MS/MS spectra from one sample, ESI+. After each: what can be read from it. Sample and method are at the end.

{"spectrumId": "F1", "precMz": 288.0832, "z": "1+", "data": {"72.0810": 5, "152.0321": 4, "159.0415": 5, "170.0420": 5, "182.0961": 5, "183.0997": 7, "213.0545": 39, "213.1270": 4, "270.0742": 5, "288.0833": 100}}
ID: Best ion formula, uncertain: C13H15NNaO5+. Estimated probability 0.61. Eluted at 2.3 min.
Peak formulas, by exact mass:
  72.0810 = C4H10N+
  152.0321 = C5H7NNaO3+
  159.0415 = C8H8NaO2+
  170.0420 = C5H9NNaO4+
  213.0545 = C13H9O3+ (H6NNaO2 lost)
  270.0742 = C13H13NNaO4+ (H2O lost)
  288.0833 = precursor

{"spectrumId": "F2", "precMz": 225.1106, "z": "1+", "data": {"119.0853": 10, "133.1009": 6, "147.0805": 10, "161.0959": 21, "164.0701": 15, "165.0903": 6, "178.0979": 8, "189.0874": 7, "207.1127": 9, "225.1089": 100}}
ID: Mass differences fit C2H4O2 to 165.0903, CH2O2 + H2O to 161.0959. Low-mass fragments fit 133.1009 C10H13+, 119.0853 C9H11+. Formula: undetermined. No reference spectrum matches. Eluted at 2.2 min.

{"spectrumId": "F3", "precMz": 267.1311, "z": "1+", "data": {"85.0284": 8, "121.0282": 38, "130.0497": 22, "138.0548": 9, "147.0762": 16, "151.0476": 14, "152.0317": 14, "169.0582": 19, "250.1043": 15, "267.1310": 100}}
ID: Tentatively hexanoylglutamine, CCCCCC(=O)NC(CCC(N)=O)C(=O)O or a related isomer (C11H20N2O4, [M+Na]+). Likely class: Carboxylic acids and derivatives. Estimated probability 0.64. Eluted at 2.2 min.
Structure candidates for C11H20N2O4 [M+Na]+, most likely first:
  hexanoylglutamine, CCCCCC(=O)NC(CCC(N)=O)C(=O)O: 14%
  other: 86%
Peak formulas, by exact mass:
  85.0284 = C4H5O2+
  121.0282 = C7H5O2+
  130.0497 = C5H8NO3+
  138.0548 = C7H8NO2+
  147.0762 = C5H11N2O3+
  151.0476 = C5H8N2NaO2+
  152.0317 = C5H7NNaO3+
  169.0582 = C5H10N2NaO3+ (C6H10O lost)
  250.1043 = C11H17NNaO4+ (NH3 lost)
  267.1310 = precursor

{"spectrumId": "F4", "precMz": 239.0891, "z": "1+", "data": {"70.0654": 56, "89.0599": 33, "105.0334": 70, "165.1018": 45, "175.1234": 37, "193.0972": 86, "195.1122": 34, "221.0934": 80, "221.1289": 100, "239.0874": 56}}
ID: Low-mass fragments fit 89.0599 C4H9O2+, 70.0654 C4H8N+. Commonly read as 89.0599 (polyethylene glycol unit), 70.0654 (proline immonium), though other structures fit. Formula: undetermined. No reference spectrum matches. Eluted at 2.1 min.

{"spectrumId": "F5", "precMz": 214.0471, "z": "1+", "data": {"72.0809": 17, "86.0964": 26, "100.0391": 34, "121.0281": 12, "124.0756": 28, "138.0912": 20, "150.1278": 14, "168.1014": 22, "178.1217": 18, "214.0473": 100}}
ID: Best ion formula, uncertain: C10H9NNaO3+. This ion alone may not settle the call. Eluted at 2.3 min.

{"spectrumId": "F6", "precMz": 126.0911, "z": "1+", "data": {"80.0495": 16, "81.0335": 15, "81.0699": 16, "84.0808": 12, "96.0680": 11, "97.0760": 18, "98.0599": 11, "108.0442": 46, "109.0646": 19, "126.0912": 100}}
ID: Composition C7H12NO+; not identified further. Estimated probability 0.99. Eluted at 2.1 min.
Peak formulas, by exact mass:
  80.0495 = C5H6N+ (C2H6O lost)
  81.0335 = C5H5O+ (C2H7N lost)
  81.0699 = C6H9+ (CH3NO lost)
  84.0808 = C5H10N+ (C2H2O lost)
  98.0599 = C5H8NO+ (C2H4 lost)
  109.0646 = C7H9O+ (NH3 lost)
  126.0912 = precursor

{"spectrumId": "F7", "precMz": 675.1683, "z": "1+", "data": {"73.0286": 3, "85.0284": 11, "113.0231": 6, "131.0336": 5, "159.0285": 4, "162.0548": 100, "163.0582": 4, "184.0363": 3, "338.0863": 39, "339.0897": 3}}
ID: Best ion formula, uncertain: C30H31N2O16+. Estimated probability 0.67. Eluted at 2.1 min.
Peak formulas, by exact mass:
  85.0284 = C4H5O2+
  113.0231 = C5H5O3+
  131.0336 = C5H7O4+
  159.0285 = C6H7O5+
  162.0548 = C9H8NO2+
  338.0863 = C15H16NO8+

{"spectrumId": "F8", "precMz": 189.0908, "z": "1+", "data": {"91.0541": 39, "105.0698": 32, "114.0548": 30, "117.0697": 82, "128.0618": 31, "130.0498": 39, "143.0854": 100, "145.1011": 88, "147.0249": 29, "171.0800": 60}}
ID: Mass differences fit H2O to 171.0800, CO2 to 145.1011, CH2O2 to 143.0854. Low-mass fragments fit 145.1011 C11H13+, 143.0854 C11H11+, 117.0697 C9H9+, 105.0698 C8H9+, 91.0541 C7H7+. Commonly read as 91.0541 (benzyl or tropylium), though other structures fit. Formula: undetermined. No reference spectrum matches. Eluted at 2.0 min.

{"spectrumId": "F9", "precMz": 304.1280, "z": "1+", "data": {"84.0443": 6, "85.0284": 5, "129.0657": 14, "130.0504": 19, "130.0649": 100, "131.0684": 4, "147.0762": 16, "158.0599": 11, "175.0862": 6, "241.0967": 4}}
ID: [M+H]+ of C15H17N3O4, probably indol-3-ylacetylglutamine, NC(=O)CCC(NC(=O)Cc1c[nH]c2ccccc12)C(=O)O. Likely class: Carboxylic acids and derivatives. Estimated probability 0.72. Eluted at 2.2 min.
Structure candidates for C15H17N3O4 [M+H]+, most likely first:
  indol-3-ylacetylglutamine, NC(=O)CCC(NC(=O)Cc1c[nH]c2ccccc12)C(=O)O: 72%
  other: 28%
Peak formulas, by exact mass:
  84.0443 = C4H6NO+
  85.0284 = C4H5O2+
  129.0657 = C5H9N2O2+
  130.0504 = C5H8NO3+
  130.0649 = C9H8N+ indolylmethyl (quinolinium)
  147.0762 = C5H11N2O3+
  158.0599 = C10H8NO+
  175.0862 = C10H11N2O+
  241.0967 = C14H13N2O2+ (CH5NO2 lost)

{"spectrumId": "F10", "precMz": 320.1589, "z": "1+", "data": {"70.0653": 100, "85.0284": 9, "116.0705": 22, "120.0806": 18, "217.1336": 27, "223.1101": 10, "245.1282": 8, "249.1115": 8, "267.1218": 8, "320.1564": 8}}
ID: Likely Pro-Phe-Gly, O=C(O)CNC(=O)C(Cc1ccccc1)NC(=O)C1CCCN1 or a close isomer (C16H21N3O4, [M+H]+). Likely class: Polypeptides. Estimated probability 0.73. Eluted at 2.2 min.
Structure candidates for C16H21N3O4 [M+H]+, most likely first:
  Pro-Phe-Gly, O=C(O)CNC(=O)C(Cc1ccccc1)NC(=O)C1CCCN1: 73%
  other: 27%
Peak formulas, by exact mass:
  70.0653 = C4H8N+
  85.0284 = C4H5O2+
  116.0705 = C5H10NO2+
  120.0806 = C8H10N+
  217.1336 = C13H17N2O+
  223.1101 = C14H13N3+•
  245.1282 = C14H17N2O2+ (C2H5NO2 lost)
  249.1115 = C14H17O4+ (C2H5N3 lost)

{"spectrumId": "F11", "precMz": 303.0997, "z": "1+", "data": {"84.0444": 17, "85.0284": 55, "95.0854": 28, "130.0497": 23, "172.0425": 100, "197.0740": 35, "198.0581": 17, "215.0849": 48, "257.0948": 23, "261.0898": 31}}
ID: Likely formula C12H18N2O5S ([M+H]+, ion C12H19N2O5S+). Likely class: Carboxylic acids and derivatives. Estimated probability 0.88. Eluted at 2.0 min.
Peak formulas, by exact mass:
  84.0444 = C4H6NO+
  85.0284 = C4H5O2+
  95.0854 = C7H11+
  130.0497 = C5H8NO3+
  172.0425 = C7H10NO2S+
  197.0740 = C9H13N2OS+
  198.0581 = C9H12NO2S+
  215.0849 = C9H15N2O2S+ (C3H4O3 lost)
  257.0948 = C11H17N2O3S+ (CH2O2 lost)
  261.0898 = C10H17N2O4S+ (C2H2O lost)

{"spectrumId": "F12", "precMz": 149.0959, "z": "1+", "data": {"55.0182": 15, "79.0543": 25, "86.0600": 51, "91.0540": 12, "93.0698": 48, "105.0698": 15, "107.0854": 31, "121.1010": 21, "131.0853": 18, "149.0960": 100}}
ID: Composition C10H13O+; not identified further. Estimated probability 1.00. Eluted at 2.2 min.
Peak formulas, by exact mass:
  55.0182 = C3H3O+ (C7H10 lost)
  79.0543 = C6H7+ (C4H6O lost)
  91.0540 = C7H7+ (C3H6O lost)
  93.0698 = C7H9+ (C3H4O lost)
  105.0698 = C8H9+ (C2H4O lost)
  107.0854 = C8H11+ (C2H2O lost)
  121.1010 = C9H13+ (CO lost)
  131.0853 = C10H11+ (H2O lost)
  149.0960 = precursor

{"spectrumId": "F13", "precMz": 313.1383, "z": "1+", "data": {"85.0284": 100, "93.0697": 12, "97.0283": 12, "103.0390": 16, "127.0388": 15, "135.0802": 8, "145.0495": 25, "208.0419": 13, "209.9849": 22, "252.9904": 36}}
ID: Best ion formula, uncertain: C14H21N2O6+. Estimated probability 0.86. Eluted at 2.1 min.
Structure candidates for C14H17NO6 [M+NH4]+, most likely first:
  Prulaurasin, N#CC(OC1OC(CO)C(O)C(O)C1O)c1ccccc1: 30%
  N#CCc1ccc(OC2OC(CO)C(O)C(O)C2O)cc1: 3%
  other: 67%
Peak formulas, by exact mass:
  85.0284 = C4H5O2+
  93.0697 = C7H9+
  97.0283 = C5H5O2+
  103.0390 = C4H7O3+
  127.0388 = C6H7O3+
  135.0802 = C9H11O+
  145.0495 = C6H9O4+

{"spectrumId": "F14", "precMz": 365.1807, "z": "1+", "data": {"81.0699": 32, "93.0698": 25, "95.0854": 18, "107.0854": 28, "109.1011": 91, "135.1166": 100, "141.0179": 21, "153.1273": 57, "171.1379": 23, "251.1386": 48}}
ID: Likely formula C16H28O9 ([M+H]+, ion C16H29O9+). Estimated probability 0.83. Eluted at 2.1 min.
Peak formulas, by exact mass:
  81.0699 = C6H9+
  93.0698 = C7H9+
  95.0854 = C7H11+
  107.0854 = C8H11+
  109.1011 = C8H13+
  135.1166 = C10H15+
  141.0179 = C6H5O4+
  153.1273 = C10H17O+
  171.1379 = C10H19O2+

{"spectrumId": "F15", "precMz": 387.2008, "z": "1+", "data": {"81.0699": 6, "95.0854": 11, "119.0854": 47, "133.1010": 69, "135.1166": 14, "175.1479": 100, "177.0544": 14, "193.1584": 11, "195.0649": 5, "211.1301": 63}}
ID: Likely formula C19H30O8 ([M+H]+, ion C19H31O8+). Estimated probability 0.81. Eluted at 2.1 min.
Peak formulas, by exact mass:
  81.0699 = C6H9+
  95.0854 = C7H11+
  119.0854 = C9H11+
  133.1010 = C10H13+
  135.1166 = C10H15+
  175.1479 = C13H19+
  177.0544 = C10H9O3+
  193.1584 = C13H21O+
  195.0649 = C10H11O4+

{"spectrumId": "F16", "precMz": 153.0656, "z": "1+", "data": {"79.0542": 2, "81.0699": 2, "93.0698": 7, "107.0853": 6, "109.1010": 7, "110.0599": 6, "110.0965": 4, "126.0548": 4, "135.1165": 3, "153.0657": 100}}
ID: Composition C7H9N2O2+; not identified further. Eluted at 2.2 min.

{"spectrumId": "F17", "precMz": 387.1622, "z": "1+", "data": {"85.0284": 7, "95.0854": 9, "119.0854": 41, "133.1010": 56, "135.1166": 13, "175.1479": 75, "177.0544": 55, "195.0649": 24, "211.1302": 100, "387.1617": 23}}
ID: Best ion formula, uncertain: C16H28NaO9+. Estimated probability 0.56. Eluted at 2.2 min.
Peak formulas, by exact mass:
  85.0284 = C4H5O2+
  95.0854 = C7H11+
  119.0854 = C9H11+
  133.1010 = C10H13+
  135.1166 = C10H15+
  175.1479 = C13H19+
  177.0544 = C10H9O3+
  195.0649 = C10H11O4+
  211.1302 = C10H20NaO3+
  387.1617 = precursor

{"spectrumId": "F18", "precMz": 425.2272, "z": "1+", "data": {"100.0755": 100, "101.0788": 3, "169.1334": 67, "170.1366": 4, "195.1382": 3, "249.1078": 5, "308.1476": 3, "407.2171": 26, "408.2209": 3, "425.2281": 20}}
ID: Mass differences fit H2O to 407.2171. Ranked ion formulas (unconfirmed): C21H33N2O7+, score 0.82. The first would be C21H32N2O7 as [M+H]+. Assuming C21H33N2O7+: main product ions: 407.2171 C21H31N2O6+, 249.1078 C9H17N2O6+, 169.1334 C9H17N2O+, 100.0755 C5H10NO+. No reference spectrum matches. Eluted at 2.0 min.

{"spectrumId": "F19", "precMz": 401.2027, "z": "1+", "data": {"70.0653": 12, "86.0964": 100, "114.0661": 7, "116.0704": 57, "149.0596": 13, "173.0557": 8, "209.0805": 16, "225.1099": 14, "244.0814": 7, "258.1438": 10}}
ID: Likely formula C17H28N4O7 ([M+H]+, ion C17H29N4O7+). Estimated probability 0.83. Eluted at 2.2 min.
Peak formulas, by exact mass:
  70.0653 = C4H8N+
  86.0964 = C5H12N+
  114.0661 = C4H8N3O+
  116.0704 = C5H10NO2+
  149.0596 = C9H9O2+
  173.0557 = C6H9N2O4+
  209.0805 = C11H13O4+
  225.1099 = C10H15N3O3+•
  244.0814 = C10H14NO6+
  258.1438 = C11H20N3O4+

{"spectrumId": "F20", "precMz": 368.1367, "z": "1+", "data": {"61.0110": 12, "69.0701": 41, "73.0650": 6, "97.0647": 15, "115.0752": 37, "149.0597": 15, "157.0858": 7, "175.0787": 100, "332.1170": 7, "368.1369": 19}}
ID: Ranked ion formulas (unconfirmed): C14H26NO8S+, score 0.90. The first would be C14H25NO8S as [M+H]+. Assuming C14H26NO8S+: fragments: 332.1170 C14H22NO6S+, 175.0787 C8H15O2S+, 157.0858 C8H13O3+, 149.0597 C9H9O2+, 115.0752 C6H11O2+, 97.0647 C6H9O+, 73.0650 C4H9O+, 69.0701 C5H9+, 61.0110 C2H5S+. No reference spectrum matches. Eluted at 2.1 min.

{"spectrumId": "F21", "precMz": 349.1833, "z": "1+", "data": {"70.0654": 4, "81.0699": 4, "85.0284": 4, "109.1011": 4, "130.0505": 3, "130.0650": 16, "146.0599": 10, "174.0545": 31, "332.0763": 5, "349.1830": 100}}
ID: Low-mass fragments fit 130.0650 C9H8N+, 130.0505 C5H8NO3+, 109.1011 C8H13+, 85.0284 C4H5O2+, 81.0699 C6H9+, 70.0654 C4H8N+. Commonly read as 130.0650 (indole methylene), though other structures fit. Formula: undetermined. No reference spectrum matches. Eluted at 2.2 min.

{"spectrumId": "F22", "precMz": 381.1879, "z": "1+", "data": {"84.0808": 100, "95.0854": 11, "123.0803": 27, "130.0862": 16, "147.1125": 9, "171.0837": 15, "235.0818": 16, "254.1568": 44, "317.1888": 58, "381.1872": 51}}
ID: Low-mass fragments fit 147.1125 C6H15N2O2+, 130.0862 C6H12NO2+, 123.0803 C8H11O+, 95.0854 C7H11+, 84.0808 C5H10N+. Commonly read as 84.0808 (lysine or pipecolate immonium), though other structures fit. Ranked ion formulas (unconfirmed): C16H33N2O4S2+, score 0.16. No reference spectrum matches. Eluted at 2.1 min.

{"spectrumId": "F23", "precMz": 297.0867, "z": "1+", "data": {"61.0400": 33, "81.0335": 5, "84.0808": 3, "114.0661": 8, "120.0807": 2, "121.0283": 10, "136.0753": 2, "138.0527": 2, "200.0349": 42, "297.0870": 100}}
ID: Likely formula C11H18N2O4S ([M+Na]+, ion C11H18N2NaO4S+). This ion alone may not settle the call. Estimated probability 0.80. Eluted at 2.2 min.
Peak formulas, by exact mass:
  81.0335 = C5H5O+
  84.0808 = C5H10N+
  120.0807 = C8H10N+
  121.0283 = C7H5O2+
  136.0753 = C8H10NO+
  138.0527 = C5H9NNaO2+
  200.0349 = C6H11NNaO3S+ (C5H7NO lost)
  297.0870 = precursor

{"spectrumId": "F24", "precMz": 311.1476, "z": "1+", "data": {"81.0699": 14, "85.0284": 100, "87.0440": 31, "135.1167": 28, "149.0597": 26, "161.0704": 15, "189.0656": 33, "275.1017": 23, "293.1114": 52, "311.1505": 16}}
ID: Mass differences fit C6H8O6 to 135.1167. Low-mass fragments fit 135.1167 C10H15+, 87.0440 C4H7O2+, 85.0284 C4H5O2+, 81.0699 C6H9+. Formula: undetermined. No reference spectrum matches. Eluted at 2.2 min.

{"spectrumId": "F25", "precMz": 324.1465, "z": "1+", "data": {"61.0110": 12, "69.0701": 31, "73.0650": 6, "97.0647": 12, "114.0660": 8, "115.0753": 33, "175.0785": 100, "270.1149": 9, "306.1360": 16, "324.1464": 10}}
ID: Mass differences fit H2O to 306.1360. Low-mass fragments fit 115.0753 C6H11O2+, 114.0660 C4H8N3O+, 97.0647 C6H9O+, 73.0650 C4H9O+, 69.0701 C5H9+. Ranked ion formulas (unconfirmed): C13H26NO6S+, score 0.49. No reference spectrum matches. Eluted at 2.1 min.

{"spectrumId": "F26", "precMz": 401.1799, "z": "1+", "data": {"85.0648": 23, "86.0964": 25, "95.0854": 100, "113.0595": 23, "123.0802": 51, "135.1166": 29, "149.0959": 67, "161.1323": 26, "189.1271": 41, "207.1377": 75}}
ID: Low-mass fragments fit 161.1323 C12H17+, 149.0959 C10H13O+, 135.1166 C10H15+, 95.0854 C7H11+, 86.0964 C5H12N+, 85.0648 C5H9O+. Commonly read as 86.0964 (leucine or isoleucine immonium), though other structures fit. Formula: undetermined. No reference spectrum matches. Eluted at 2.2 min.

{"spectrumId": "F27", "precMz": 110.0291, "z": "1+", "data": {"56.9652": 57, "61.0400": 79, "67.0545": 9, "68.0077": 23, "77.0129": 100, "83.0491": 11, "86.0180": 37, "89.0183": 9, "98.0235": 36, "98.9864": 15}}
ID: Formula: undetermined. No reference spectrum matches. Eluted at 2.2 min.

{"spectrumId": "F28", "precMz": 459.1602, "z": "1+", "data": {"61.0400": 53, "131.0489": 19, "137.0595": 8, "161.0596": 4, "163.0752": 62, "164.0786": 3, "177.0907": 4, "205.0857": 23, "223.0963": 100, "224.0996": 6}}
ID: Ranked ion formulas (unconfirmed): C19H27N2O11+, score 0.63. The first would be C19H26N2O11 as [M+H]+. Assuming C19H27N2O11+: main product ions: 223.0963 C12H15O4+, 205.0857 C12H13O3+, 163.0752 C10H11O2+, 137.0595 C8H9O2+, 131.0489 C9H7O+. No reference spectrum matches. Eluted at 2.3 min.

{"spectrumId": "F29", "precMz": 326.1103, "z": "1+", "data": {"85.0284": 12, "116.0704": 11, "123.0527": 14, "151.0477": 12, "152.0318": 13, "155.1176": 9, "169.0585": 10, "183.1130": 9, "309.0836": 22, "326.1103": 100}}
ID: Best ion formula, uncertain: C15H17N3NaO4+. Estimated probability 0.56. Eluted at 2.2 min.
Structure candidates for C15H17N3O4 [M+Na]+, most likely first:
  indol-3-ylacetylglutamine, NC(=O)CCC(NC(=O)Cc1c[nH]c2ccccc12)C(=O)O: 35%
  other: 65%
Peak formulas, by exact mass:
  85.0284 = C4H5O2+
  116.0704 = C5H10NO2+
  123.0527 = C4H8N2NaO+
  151.0477 = C5H8N2NaO2+
  152.0318 = C5H7NNaO3+
  169.0585 = C5H10N2NaO3+
  183.1130 = C9H15N2O2+
  309.0836 = C15H14N2NaO4+ (NH3 lost)
  326.1103 = precursor

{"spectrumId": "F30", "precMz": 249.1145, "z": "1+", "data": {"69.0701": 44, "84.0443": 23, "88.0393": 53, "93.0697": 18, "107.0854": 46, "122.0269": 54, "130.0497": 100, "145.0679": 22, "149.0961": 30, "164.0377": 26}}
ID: Low-mass fragments fit 107.0854 C8H11+, 93.0697 C7H9+, 69.0701 C5H9+. Formula: undetermined. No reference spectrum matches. Eluted at 2.1 min.

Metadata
Sample origin: Homo sapiens
MS platform: Q Exactive
Run details: method: C18 RP-UHPLC, positive mode, Q Exactive; material: urine; clinical group: type 1 diabetes, overweight
Project: IIN - Seed Urine Data
